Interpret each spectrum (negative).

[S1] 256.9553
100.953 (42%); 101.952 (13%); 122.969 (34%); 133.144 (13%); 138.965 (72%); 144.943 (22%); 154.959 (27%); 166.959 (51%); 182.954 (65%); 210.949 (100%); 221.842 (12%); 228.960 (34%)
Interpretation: Reads as inorganic or metal-containing ion. RT 22 s. Collision energy 35.

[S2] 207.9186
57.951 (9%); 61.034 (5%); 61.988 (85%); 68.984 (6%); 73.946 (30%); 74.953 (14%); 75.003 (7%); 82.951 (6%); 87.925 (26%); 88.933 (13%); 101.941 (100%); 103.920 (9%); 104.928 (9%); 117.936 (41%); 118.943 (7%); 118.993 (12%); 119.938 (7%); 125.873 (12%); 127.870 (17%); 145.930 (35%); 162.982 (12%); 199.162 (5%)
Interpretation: Reads as inorganic or metal-containing ion. The spectrum may be mixed. RT 25 s. Collision energy 35.

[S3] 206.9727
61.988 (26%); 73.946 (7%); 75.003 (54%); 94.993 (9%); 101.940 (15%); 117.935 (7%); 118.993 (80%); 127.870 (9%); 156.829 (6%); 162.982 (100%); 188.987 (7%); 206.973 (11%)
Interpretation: Reads as inorganic or metal-containing ion. RT 24 s. Collision energy 35.

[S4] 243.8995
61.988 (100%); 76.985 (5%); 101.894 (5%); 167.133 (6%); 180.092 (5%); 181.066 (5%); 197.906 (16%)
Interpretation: Reads as inorganic or metal-containing ion. This scan alone may not settle the call. RT 22 s. Collision energy 35.

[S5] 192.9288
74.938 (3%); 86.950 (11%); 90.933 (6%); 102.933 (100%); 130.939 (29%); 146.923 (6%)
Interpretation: Reads as inorganic or metal-containing ion. RT 26 s. Collision energy 35.

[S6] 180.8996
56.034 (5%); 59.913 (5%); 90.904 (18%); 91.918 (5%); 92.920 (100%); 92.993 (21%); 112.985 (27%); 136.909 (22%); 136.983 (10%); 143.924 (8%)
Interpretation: Reads as inorganic or metal-containing ion. RT 25 s. Collision energy 35.

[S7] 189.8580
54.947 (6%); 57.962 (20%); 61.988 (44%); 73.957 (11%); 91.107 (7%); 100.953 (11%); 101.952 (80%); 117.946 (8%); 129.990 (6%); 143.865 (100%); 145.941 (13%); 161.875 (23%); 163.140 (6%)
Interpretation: Reads as inorganic or metal-containing ion. RT 25 s. Collision energy 35.

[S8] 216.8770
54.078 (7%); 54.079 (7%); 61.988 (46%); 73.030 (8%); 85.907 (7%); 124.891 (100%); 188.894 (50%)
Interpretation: Reads as inorganic or metal-containing ion. RT 24 s. Collision energy 35.

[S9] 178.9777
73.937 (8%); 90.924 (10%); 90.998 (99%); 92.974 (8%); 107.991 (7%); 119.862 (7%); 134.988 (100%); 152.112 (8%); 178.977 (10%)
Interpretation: Reads as inorganic or metal-containing ion. This scan alone may not settle the call. RT 23 s. Collision energy 35.

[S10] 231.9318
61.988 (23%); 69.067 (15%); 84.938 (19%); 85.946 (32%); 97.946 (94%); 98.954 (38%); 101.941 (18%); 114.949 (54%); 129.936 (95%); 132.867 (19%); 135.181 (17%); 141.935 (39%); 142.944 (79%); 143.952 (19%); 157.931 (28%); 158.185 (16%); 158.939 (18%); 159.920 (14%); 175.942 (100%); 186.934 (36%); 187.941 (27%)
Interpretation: Reads as inorganic or metal-containing ion. RT 25 s. Collision energy 35.

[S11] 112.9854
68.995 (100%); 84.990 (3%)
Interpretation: Tentatively Trifluoroacetic acid, O=C(O)C(F)(F)F or a related isomer (C2HF3O2, [M-H]-). RT 23 s. Collision energy 35.
Possible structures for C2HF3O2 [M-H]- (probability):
- 0.48 Trifluoroacetic acid, O=C(O)C(F)(F)F
- 0.52 other
Peak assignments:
- 68.995 CF3-

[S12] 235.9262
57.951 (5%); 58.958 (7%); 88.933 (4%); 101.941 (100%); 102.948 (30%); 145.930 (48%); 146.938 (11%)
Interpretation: Reads as inorganic or metal-containing ion. RT 23 s. Collision energy 35.

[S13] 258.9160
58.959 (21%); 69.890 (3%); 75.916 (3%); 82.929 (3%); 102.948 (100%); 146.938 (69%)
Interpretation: Reads as inorganic or metal-containing ion. RT 25 s. Collision energy 35.

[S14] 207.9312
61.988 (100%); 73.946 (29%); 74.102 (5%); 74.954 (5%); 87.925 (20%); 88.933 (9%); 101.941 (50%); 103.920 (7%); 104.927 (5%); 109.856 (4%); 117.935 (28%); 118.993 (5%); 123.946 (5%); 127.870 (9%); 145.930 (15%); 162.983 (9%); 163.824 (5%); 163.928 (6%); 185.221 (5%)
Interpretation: Reads as inorganic or metal-containing ion. This scan alone may not settle the call. RT 21 s. Collision energy 35.

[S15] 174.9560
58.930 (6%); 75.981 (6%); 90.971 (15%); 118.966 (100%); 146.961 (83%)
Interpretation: Reads as calcium adduct ion (CaC3H3O6-). RT 24 s. Collision energy 35.

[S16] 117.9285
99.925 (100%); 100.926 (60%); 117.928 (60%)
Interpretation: Reads as inorganic or metal-containing ion. RT 26 s. Collision energy 35.

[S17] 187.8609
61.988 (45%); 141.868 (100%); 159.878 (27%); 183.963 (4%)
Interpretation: Reads as inorganic or metal-containing ion. This scan alone may not settle the call. RT 23 s. Collision energy 35.

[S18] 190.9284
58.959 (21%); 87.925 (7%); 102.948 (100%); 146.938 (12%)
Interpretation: Reads as inorganic or metal-containing ion. RT 24 s. Collision energy 35.

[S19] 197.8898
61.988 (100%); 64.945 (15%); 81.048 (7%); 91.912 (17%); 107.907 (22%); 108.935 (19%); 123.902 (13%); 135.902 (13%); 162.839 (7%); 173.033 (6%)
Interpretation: Reads as inorganic or metal-containing ion. RT 25 s. Collision energy 35.

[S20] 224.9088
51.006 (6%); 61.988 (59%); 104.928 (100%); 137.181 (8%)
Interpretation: Reads as inorganic or metal-containing ion. This scan alone may not settle the call. RT 26 s. Collision energy 35.

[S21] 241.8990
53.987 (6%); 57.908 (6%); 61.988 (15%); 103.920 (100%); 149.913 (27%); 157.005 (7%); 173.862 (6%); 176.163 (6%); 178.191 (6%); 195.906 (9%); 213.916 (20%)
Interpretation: Reads as inorganic or metal-containing ion. RT 25 s. Collision energy 35.

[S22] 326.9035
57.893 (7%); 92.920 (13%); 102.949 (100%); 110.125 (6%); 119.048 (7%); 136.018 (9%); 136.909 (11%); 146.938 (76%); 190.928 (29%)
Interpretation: Reads as inorganic or metal-containing ion. RT 22 s. Collision energy 35.

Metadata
Organism: Vibrio cholerae
Acquired on: Thermo Fusion Orbitrap
Study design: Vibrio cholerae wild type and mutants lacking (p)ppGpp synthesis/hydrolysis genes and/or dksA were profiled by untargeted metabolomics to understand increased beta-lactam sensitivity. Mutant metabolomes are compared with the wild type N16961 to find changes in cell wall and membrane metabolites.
Sample metadata: material: bacterial cells; method: rp neg; strain: N16961 background; factor: mutanat; sample source: Bacterial origin
Project: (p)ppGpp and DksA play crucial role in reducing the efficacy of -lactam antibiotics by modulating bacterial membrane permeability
